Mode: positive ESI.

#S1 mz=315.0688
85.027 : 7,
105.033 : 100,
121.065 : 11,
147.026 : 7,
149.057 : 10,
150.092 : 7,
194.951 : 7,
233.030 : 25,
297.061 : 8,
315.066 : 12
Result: Tentative composition C14H11N4O5+. This scan alone may not settle the call. Elutes at 0.4 min.

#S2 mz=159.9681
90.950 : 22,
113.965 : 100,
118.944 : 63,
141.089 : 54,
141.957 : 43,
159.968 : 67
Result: Likely inorganic or metal-containing ion. This scan alone may not settle the call. Elutes at 0.4 min.

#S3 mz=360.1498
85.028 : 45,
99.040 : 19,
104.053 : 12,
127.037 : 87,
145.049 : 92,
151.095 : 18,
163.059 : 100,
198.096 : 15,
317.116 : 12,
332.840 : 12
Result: Losses from the precursor: C6H10O5 to 198.096. Main product ions: 163.059 C6H11O5+, 145.049 C6H9O4+, 127.037 C6H7O3+. C12H26NO11+; most likely C12H22O11 as [M+NH4]+. No structure assigned. Elutes at 0.4 min.

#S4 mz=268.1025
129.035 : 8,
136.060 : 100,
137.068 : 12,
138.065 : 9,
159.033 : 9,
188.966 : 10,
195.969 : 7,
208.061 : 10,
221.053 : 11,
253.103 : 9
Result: Losses from the precursor: C5H8O4 to 136.060. Formula: undetermined. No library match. Elutes at 0.5 min.

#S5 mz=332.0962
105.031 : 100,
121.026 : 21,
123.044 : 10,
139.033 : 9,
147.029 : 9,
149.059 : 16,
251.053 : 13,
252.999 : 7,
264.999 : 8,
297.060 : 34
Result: Losses from the precursor: H2O + NH3 to 297.060. Composition C13H18NO9+; not identified further. This scan alone may not settle the call. Much of the strong signal is not assigned to this ion. Elutes at 0.5 min.

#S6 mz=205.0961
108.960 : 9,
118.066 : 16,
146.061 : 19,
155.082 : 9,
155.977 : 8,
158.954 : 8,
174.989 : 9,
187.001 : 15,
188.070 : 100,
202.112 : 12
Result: Losses from the precursor: NH3 to 188.070. Assigned ions: 188.070 C11H10NO2+, 146.061 C9H8NO+. C11H13N2O2+; most likely C11H12N2O2 as [M+H]+. No structure assigned. Elutes at 0.7 min.
Chance of each structure for C11H12N2O2 [M+H]+: Tryptophan, NC(Cc1c[nH]c2ccccc12)C(=O)O, p=19% | 2-(1H-indol-3-ylmethylamino)acetic acid, O=C(O)CNCc1c[nH]c2ccccc12, p=4% | not listed, p=77%

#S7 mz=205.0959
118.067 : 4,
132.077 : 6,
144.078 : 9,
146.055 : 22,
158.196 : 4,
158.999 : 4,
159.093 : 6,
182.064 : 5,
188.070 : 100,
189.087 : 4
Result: Losses from the precursor: NH3 to 188.070. Likely Tryptophan, NC(Cc1c[nH]c2ccccc12)C(=O)O (C11H12N2O2, [M+H]+). Class: Indoles and derivatives. This scan alone may not settle the call. Elutes at 1.2 min.
Chance of each structure for C11H12N2O2 [M+H]+: Tryptophan, NC(Cc1c[nH]c2ccccc12)C(=O)O, p=87% | not listed, p=13%

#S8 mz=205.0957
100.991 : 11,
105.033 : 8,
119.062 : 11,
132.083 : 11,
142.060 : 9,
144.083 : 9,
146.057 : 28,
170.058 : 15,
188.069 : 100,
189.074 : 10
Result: Losses from the precursor: NH3 to 188.069, H2O + NH3 to 170.058. Likely Tryptophan, NC(Cc1c[nH]c2ccccc12)C(=O)O (C11H12N2O2, [M+H]+). Class: Indoles and derivatives. This scan alone may not settle the call. Elutes at 1.1 min.
Chance of each structure for C11H12N2O2 [M+H]+: Tryptophan, NC(Cc1c[nH]c2ccccc12)C(=O)O, p=87% | not listed, p=13%

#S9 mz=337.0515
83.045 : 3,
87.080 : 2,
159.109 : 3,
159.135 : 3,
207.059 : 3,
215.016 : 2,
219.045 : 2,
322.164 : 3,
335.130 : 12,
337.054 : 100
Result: Tentative composition C13H14NaO9+. Another ion of the same compound would help confirm this. Elutes at 0.9 min.

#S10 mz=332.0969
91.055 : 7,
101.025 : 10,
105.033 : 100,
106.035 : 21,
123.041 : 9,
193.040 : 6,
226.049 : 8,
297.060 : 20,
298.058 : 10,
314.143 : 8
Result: Losses from the precursor: H2O + NH3 to 297.060. C13H18NO9+; most likely C13H14O9 as [M+NH4]+. No structure assigned. This scan alone may not settle the call. Elutes at 0.9 min.
Chance of each structure for C13H14O9 [M+NH4]+: 2-benzoyloxy-3,4,5-trihydroxyhexanedioic acid, O=C(OC(C(=O)O)C(O)C(O)C(O)C(=O)O)c1ccccc1, p=45% | O=C(OC(C(O)C(=O)O)C(O)C(O)C(=O)O)c1ccccc1 (in silico), p=4% | not listed, p=51%

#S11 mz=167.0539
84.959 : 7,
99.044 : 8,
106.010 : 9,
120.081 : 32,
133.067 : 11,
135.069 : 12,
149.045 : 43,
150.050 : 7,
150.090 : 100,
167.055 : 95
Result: Losses from the precursor: H2O to 149.045, H2S to 133.067. Formula: undetermined. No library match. Elutes at 0.5 min.

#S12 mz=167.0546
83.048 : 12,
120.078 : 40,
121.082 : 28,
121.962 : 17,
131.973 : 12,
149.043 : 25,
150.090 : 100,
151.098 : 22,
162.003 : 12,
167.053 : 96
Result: Tentative composition C5H11O6+. This scan alone may not settle the call. Much of the strong signal is not assigned to this ion. Elutes at 0.5 min.

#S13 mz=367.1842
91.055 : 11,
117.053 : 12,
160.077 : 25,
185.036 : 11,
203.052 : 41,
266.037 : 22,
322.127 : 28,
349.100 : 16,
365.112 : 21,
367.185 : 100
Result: Losses from the precursor: C2H7N to 322.127. C18H27N2O6+; most likely C18H26N2O6 as [M+H]+. No structure assigned. This scan alone may not settle the call. Elutes at 0.6 min.
Chance of each structure for C18H26N2O6 [M+H]+: CN(C)CCc1c[nH]c2ccc(OC3OC(CO)C(O)C(O)C3O)cc12, p=48% | CN(C)CCc1c[nH]c2cc(OC3OC(CO)C(O)C(O)C3O)ccc12, p=17% | not listed, p=35%

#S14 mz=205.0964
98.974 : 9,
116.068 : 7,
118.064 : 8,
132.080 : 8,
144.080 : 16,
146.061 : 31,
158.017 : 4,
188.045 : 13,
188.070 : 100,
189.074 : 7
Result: Losses from the precursor: NH3 to 188.070. Likely Tryptophan, NC(Cc1c[nH]c2ccccc12)C(=O)O (C11H12N2O2, [M+H]+). Class: Indoles and derivatives. This scan alone may not settle the call. Elutes at 1.2 min.
Chance of each structure for C11H12N2O2 [M+H]+: Tryptophan, NC(Cc1c[nH]c2ccccc12)C(=O)O, p=87% | not listed, p=13%

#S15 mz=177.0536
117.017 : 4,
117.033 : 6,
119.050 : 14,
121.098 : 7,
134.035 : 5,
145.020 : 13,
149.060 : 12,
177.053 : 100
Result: Losses from the precursor: C2H4O2 to 117.033. Peaks explained: 149.060 C9H9O2+, 119.050 C8H7O+, 117.033 C8H5O+. C10H9O3+; most likely C10H8O3 as [M+H]+. No structure assigned. Elutes at 0.9 min.
Chance of each structure for C10H8O3 [M+H]+: 5-methoxy-2-benzofuran-4-carbaldehyde, COc1ccc2cocc2c1C=O, p=14% | methyl 8-oxobicyclo[3.2.1]octa-1,3,5-triene-3-carboxylate, COC(=O)C1=CC2=CCC(=C1)C2=O, p=8% | 7-methoxy-2-benzofuran-5-carbaldehyde, COc1cc(C=O)cc2cocc12, p=6% | 5-methoxy-1-benzofuran-7-carbaldehyde, COc1cc(C=O)c2occc2c1, p=4% | not listed, p=68%

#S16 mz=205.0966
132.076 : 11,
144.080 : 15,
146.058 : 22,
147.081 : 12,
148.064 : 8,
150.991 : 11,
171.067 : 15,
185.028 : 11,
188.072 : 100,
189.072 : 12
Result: Peaks explained: 188.072 C11H10NO2+, 147.081 C10H11O+, 146.058 C9H8NO+, 144.080 C10H10N+. C11H13N2O2+; most likely C11H12N2O2 as [M+H]+. No structure assigned. Elutes at 0.6 min.
Chance of each structure for C11H12N2O2 [M+H]+: Tryptophan, NC(Cc1c[nH]c2ccccc12)C(=O)O, p=39% | 2-(1H-indol-3-ylmethylamino)acetic acid, O=C(O)CNCc1c[nH]c2ccccc12, p=3% | not listed, p=58%

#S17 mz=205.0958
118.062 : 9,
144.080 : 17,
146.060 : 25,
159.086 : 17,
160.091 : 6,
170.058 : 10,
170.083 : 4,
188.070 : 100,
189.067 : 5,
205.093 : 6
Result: Losses from the precursor: NH3 to 188.070, H2O + NH3 to 170.058. Likely Tryptophan, NC(Cc1c[nH]c2ccccc12)C(=O)O (C11H12N2O2, [M+H]+). Class: Indoles and derivatives. Elutes at 1.2 min.
Chance of each structure for C11H12N2O2 [M+H]+: Tryptophan, NC(Cc1c[nH]c2ccccc12)C(=O)O, p=80% | not listed, p=20%

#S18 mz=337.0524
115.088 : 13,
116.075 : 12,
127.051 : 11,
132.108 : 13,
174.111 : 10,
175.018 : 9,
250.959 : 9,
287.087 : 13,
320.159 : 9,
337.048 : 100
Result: Tentative composition C13H14NaO9+. Another ion of the same compound would help confirm this. Elutes at 0.4 min.

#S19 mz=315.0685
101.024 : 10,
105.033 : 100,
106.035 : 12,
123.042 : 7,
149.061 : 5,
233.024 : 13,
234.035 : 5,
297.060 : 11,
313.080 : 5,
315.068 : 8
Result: Losses from the precursor: H2O to 297.060. Tentative composition C13H15O9+. Another ion of the same compound would help confirm this. Elutes at 0.9 min.

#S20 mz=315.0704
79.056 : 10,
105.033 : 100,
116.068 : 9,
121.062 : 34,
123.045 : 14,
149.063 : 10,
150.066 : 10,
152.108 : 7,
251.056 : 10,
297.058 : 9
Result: Losses from the precursor: CH2O2 + H2O to 251.056. Tentative composition C14H11N4O5+. This scan alone may not settle the call. Elutes at 0.4 min.

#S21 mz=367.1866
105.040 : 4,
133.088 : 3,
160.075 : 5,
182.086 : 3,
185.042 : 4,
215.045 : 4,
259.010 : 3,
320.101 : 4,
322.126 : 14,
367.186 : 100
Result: C18H27N2O6+; most likely C18H26N2O6 as [M+H]+. No structure assigned. This scan alone may not settle the call. Elutes at 0.7 min.
Chance of each structure for C18H26N2O6 [M+H]+: CN(C)CCc1c[nH]c2ccc(OC3OC(CO)C(O)C(O)C3O)cc12, p=48% | CN(C)CCc1c[nH]c2cc(OC3OC(CO)C(O)C(O)C3O)ccc12, p=17% | not listed, p=35%

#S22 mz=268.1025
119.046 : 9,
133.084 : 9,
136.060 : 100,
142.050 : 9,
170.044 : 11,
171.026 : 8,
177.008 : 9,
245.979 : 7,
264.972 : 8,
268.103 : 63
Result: Losses from the precursor: C5H8O4 to 136.060. Assigned ions: 142.050 C6H8NO3+, 119.046 C3H7N2O3+. C10H14N5O4+; most likely C10H13N5O4 as [M+H]+. No structure assigned. Elutes at 0.5 min.
Chance of each structure for C10H13N5O4 [M+H]+: Adenosine, Nc1ncnc2c1ncn2C1OC(CO)C(O)C1O, p=21% | 2-(6-aminopurin-9-yl)-5-methoxyoxolane-3,4-diol, COC1OC(n2cnc3c(N)ncnc32)C(O)C1O, p=4% | 2-(hydroxymethyl)-5-(2-imino-1H-purin-9-yl)oxolane-3,4-diol, N=c1nc2c(c[nH]1)ncn2C1OC(CO)C(O)C1O, p=3% | not listed, p=72%

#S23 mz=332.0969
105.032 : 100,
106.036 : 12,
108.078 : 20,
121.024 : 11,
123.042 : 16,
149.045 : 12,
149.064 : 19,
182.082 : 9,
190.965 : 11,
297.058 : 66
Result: Losses from the precursor: H2O + NH3 to 297.058. C13H18NO9+; most likely C13H14O9 as [M+NH4]+. No structure assigned. This scan alone may not settle the call. Elutes at 0.5 min.
Chance of each structure for C13H14O9 [M+NH4]+: 2-benzoyloxy-3,4,5-trihydroxyhexanedioic acid, O=C(OC(C(=O)O)C(O)C(O)C(O)C(=O)O)c1ccccc1, p=45% | O=C(OC(C(O)C(=O)O)C(O)C(O)C(=O)O)c1ccccc1 (in silico), p=4% | not listed, p=51%

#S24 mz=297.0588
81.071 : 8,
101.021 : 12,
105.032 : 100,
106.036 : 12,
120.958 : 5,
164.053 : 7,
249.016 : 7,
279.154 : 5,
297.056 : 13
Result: C13H13O8+; most likely C13H12O8 as [M+H]+. No structure assigned. This scan alone may not settle the call. Elutes at 0.8 min.
Chance of each structure for C13H12O8 [M+H]+: 2-(2-benzoyloxy-2-oxoethyl)-2-hydroxybutanedioic acid, O=C(O)CC(O)(CC(=O)OC(=O)c1ccccc1)C(=O)O, p=8% | 2-benzoyloxypropane-1,2,3-tricarboxylic acid, O=C(O)CC(CC(=O)O)(OC(=O)c1ccccc1)C(=O)O, p=5% | not listed, p=87%

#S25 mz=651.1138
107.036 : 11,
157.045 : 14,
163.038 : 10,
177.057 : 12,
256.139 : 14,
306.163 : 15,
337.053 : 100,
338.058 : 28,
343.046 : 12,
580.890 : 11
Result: Tentative composition C26H28NaO18+. Elutes at 0.8 min.

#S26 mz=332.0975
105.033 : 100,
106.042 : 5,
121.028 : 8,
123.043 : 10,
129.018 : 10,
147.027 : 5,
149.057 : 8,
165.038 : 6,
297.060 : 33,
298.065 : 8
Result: Losses from the precursor: H2O + NH3 to 297.060. C13H18NO9+; most likely C13H14O9 as [M+NH4]+. No structure assigned. This scan alone may not settle the call. Elutes at 1.0 min.
Chance of each structure for C13H14O9 [M+NH4]+: 2-benzoyloxy-3,4,5-trihydroxyhexanedioic acid, O=C(OC(C(=O)O)C(O)C(O)C(O)C(=O)O)c1ccccc1, p=45% | O=C(OC(C(O)C(=O)O)C(O)C(O)C(=O)O)c1ccccc1 (in silico), p=4% | not listed, p=51%

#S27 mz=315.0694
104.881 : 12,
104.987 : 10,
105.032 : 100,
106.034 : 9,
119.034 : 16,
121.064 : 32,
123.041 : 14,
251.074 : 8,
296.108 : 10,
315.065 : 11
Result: Tentative composition C14H11N4O5+. This scan alone may not settle the call. Elutes at 0.4 min.

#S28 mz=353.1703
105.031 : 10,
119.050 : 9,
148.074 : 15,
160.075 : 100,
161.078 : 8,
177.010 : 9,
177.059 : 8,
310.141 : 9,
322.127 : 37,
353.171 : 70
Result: Losses from the precursor: CH5N to 322.127. Tentatively CNCCc1c[nH]c2ccc(OC3OC(CO)C(O)C(O)C3O)cc12 or a related isomer (C17H24N2O6, [M+H]+). This scan alone may not settle the call. Elutes at 0.6 min.
Chance of each structure for C17H24N2O6 [M+H]+: CNCCc1c[nH]c2ccc(OC3OC(CO)C(O)C(O)C3O)cc12, p=56% | not listed, p=44%

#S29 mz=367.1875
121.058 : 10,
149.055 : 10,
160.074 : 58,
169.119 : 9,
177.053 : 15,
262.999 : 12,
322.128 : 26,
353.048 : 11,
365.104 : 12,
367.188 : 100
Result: Losses from the precursor: C2H7N to 322.128. Composition C18H27N2O6+; not identified further. This scan alone may not settle the call. Elutes at 0.6 min.

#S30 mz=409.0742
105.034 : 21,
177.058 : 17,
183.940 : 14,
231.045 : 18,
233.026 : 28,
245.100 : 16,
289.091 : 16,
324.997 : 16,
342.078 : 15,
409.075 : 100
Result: Composition C16H18NaO11+; not identified further. Another ion of the same compound would help confirm this. Elutes at 1.1 min.

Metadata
Source: Citrus sinensis
MS platform: maXis 4G
Extract: ethanol (100%)
Material: leaf
Dataset: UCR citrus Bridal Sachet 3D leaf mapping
Tags: citrus, orange, HLB, greening, leaf
